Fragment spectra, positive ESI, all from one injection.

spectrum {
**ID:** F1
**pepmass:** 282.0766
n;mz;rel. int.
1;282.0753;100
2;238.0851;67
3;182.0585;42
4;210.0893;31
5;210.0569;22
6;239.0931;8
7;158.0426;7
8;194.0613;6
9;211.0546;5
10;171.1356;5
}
Tentative composition C16H12NO4+. A better scan would help confirm this. RT = 1.5 min

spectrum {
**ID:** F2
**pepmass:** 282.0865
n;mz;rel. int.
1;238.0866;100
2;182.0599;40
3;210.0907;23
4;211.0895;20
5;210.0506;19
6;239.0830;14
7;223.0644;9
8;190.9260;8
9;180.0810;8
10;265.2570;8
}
Formula candidates: C15H12N3O3+ (39% of fragment height). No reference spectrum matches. RT = 1.5 min

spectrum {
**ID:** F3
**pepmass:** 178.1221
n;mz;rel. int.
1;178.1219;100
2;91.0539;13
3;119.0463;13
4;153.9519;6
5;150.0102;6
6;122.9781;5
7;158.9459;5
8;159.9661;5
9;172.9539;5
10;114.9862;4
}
Ion formula C11H16NO+; adduct and structure open. RT = 1.8 min

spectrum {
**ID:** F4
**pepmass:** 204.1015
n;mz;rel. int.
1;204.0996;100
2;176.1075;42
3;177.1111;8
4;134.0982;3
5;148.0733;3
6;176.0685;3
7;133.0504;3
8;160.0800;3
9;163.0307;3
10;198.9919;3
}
Precursor loses CO to 176.1075. Formula candidates: C12H14NO2+ (28% of fragment height). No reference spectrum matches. RT = 1.9 min

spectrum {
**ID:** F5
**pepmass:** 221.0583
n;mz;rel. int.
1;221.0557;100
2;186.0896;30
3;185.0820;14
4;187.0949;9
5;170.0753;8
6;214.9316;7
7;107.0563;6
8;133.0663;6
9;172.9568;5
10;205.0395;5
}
Precursor loses HCl to 185.0820. No formula scored well. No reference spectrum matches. RT = 2.0 min

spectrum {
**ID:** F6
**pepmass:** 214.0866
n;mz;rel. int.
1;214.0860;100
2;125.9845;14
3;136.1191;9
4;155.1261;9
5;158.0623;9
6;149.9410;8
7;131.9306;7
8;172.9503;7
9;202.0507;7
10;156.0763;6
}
Ion formula C13H12NO2+; adduct and structure open. A better scan would help confirm this. RT = 2.1 min

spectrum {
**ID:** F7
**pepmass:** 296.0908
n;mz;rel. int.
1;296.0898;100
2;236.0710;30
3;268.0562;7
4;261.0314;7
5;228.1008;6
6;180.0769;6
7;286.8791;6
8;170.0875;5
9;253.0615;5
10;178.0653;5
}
Tentative composition C17H14NO4+. A better scan would help confirm this. RT = 2.3 min

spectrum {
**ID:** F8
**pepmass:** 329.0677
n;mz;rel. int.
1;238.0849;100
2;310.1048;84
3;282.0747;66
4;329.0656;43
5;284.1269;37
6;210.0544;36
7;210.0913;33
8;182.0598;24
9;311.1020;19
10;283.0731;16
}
Tentative composition C13H14N4NaO3S+. Another ion of the same compound would help confirm this. RT = 2.5 min

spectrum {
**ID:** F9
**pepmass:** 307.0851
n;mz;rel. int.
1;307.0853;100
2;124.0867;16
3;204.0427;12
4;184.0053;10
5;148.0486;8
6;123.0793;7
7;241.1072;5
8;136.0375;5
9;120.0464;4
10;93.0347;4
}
[M+H]+ of C13H14N4O3S, probably Cc1cc(C)nc(NS(=O)(=O)c2ccc(NC=O)cc2)n1. Estimated probability 0.70. RT = 2.6 min.
Peaks:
- 123.0793 C8H11O+
- 124.0867 C6H10N3+
- 136.0375 C5H4N4O+•
- 184.0053 C7H6NO3S+
- 204.0427 C6H10N3O3S+
- 241.1072 C13H13N4O+ (H2O2S lost)
- 307.0853 C13H15N4O3S+ precursor
Structure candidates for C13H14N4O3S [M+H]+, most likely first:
- Cc1cc(C)nc(NS(=O)(=O)c2ccc(NC=O)cc2)n1, p=70%
- not listed, p=30%

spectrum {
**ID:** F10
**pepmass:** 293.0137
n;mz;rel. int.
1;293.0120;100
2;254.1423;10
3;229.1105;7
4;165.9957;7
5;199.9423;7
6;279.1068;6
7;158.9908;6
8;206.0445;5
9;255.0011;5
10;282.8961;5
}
Ion formula C9H10N4NaO2S2+; adduct and structure open. Another ion of the same compound would help confirm this. RT = 2.6 min

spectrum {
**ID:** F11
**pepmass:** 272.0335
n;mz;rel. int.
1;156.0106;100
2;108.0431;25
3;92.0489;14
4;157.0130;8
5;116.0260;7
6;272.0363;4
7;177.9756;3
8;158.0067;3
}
Tentative composition C9H11N4O2S2+. The selected precursor is its M+1 isotope peak. Estimated probability 0.52. RT = 2.7 min

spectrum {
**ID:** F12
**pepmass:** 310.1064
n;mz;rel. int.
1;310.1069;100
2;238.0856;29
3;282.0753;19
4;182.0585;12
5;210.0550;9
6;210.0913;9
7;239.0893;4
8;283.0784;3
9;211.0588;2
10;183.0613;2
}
Tentative composition C18H16NO4+. Estimated probability 0.58. RT = 2.7 min.
Peaks:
- 210.0550 C13H8NO2+
- 210.0913 C14H12NO+
- 238.0856 C15H12NO2+ (C3H4O2 lost)
- 282.0753 C16H12NO4+ (C2H4 lost)
- 310.1069 C18H16NO4+ precursor

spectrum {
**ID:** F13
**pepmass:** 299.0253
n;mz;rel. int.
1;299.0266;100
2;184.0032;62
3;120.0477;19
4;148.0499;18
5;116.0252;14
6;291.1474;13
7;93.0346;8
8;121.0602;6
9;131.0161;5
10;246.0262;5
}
Likely formula C10H10N4O3S2 ([M+H]+, ion C10H11N4O3S2+). RT = 2.8 min

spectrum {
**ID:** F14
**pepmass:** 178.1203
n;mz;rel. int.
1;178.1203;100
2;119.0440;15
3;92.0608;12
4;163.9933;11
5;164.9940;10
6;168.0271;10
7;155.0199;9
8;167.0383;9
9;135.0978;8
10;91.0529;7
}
Tentative composition C9H17NNaO+. A better scan would help confirm this. RT = 2.8 min

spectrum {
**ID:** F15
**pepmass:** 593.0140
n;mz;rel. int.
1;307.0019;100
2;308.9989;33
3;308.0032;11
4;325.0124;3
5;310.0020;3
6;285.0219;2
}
Tentative composition C20H18Cl2N8NaO4S2+. The selected precursor is its M+2 isotope peak. Estimated probability 0.54. RT = 2.9 min

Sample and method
Source given for the study: Homo sapiens
Mass spectrometer: maXis
Study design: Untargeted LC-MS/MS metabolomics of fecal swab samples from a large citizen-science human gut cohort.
Study: AmericanGut3K dataset
